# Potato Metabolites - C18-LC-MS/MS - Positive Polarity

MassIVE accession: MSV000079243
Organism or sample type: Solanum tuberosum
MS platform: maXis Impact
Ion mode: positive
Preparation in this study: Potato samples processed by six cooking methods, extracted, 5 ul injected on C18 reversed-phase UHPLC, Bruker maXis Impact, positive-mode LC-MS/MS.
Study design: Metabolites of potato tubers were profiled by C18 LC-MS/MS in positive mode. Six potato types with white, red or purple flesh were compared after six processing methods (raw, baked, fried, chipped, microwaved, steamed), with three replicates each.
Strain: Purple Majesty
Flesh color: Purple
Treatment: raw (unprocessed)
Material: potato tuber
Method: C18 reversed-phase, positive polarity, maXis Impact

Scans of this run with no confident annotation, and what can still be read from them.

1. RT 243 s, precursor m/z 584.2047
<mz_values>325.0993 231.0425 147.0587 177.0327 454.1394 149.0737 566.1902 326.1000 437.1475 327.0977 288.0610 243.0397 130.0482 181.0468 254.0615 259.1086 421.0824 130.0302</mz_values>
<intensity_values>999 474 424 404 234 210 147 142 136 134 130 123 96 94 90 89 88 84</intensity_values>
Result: Best ion formula, uncertain: C21H38N5O10S2+.
Peak formulas, by exact mass: 147.0587 C5H11N2OS+; 149.0737 C5H13N2OS+; 181.0468 C5H13N2OS2+

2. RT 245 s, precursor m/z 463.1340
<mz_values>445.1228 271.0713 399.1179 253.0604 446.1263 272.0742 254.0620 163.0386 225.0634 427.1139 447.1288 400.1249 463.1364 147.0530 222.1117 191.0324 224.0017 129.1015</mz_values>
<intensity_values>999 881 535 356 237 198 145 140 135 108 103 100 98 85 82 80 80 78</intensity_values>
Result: Losses from the precursor: H2O to 445.1228, 2 H2O to 427.1139, CH2O2 + H2O to 399.1179. Candidate ion formulas, none certain: C16H28KN2O11+, score 0.11. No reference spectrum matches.

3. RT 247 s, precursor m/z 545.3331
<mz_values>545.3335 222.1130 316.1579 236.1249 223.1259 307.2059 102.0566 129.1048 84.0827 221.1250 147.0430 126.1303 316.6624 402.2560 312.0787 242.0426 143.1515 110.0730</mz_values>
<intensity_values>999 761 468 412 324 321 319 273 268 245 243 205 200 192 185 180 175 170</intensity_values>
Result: The ion is C29H45N4O6+. This scan alone may not settle the call.

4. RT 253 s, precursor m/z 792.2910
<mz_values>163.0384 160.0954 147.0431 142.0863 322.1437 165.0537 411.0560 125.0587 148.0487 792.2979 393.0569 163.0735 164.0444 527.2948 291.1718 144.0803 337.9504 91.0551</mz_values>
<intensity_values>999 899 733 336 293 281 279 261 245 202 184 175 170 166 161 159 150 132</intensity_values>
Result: Best ion formula, uncertain: C34H50NO20+. This scan alone may not settle the call.
Peak formulas, by exact mass: 91.0551 C7H7+; 125.0587 C7H9O2+; 142.0863 C7H12NO2+; 144.0803 C10H10N+; 147.0431 C9H7O2+; 163.0384 C9H7O3+; 165.0537 C9H9O3+; 322.1437 C20H20NO3+; 411.0560 C17H15O12+; 792.2979 precursor

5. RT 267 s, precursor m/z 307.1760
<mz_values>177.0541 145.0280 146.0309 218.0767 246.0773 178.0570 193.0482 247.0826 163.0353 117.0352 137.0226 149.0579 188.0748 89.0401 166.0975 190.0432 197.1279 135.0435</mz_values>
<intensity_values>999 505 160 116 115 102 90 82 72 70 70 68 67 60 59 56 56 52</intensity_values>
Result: Ion C15H23N4O3+, likely [M+H]+ of C15H22N4O3; structure open. Likely class: Cinnamic acids and derivatives.
Candidates for C15H22N4O3 [M+H]+, with the chance of each: Feruloyl agmatine, COc1cc(C=CC(=O)NCCCCNC(=N)N)ccc1O: 0.10; other: 0.90
Peak formulas, by exact mass: 135.0435 C8H7O2+; 137.0226 C7H5O3+; 145.0280 C9H5O2+; 166.0975 C8H12N3O+; 177.0541 C10H9O3+; 197.1279 C10H17N2O2+

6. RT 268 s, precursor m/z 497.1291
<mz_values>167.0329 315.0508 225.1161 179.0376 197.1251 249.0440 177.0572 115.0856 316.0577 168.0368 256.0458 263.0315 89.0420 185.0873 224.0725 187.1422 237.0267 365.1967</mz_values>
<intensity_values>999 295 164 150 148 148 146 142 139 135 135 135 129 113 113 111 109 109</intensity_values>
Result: Fragments with one fitting formula: 115.0856 C5H11N2O+. No formula scored well. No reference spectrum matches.

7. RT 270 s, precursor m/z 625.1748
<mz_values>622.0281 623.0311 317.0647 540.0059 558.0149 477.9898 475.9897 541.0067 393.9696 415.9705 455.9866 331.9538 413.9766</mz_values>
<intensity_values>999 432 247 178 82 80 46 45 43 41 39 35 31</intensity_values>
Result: The ion is C28H33O16+. Much of the strong signal is not assigned to this ion.

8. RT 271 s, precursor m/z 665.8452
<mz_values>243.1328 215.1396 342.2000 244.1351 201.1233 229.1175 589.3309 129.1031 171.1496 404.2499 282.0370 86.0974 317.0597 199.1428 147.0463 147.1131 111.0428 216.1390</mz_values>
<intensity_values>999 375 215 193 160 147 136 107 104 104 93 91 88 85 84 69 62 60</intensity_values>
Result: Fragments with one fitting formula: 171.1496 C9H19N2O+, 129.1031 C6H13N2O+, 86.0974 C5H12N+. No formula scored well. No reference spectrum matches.
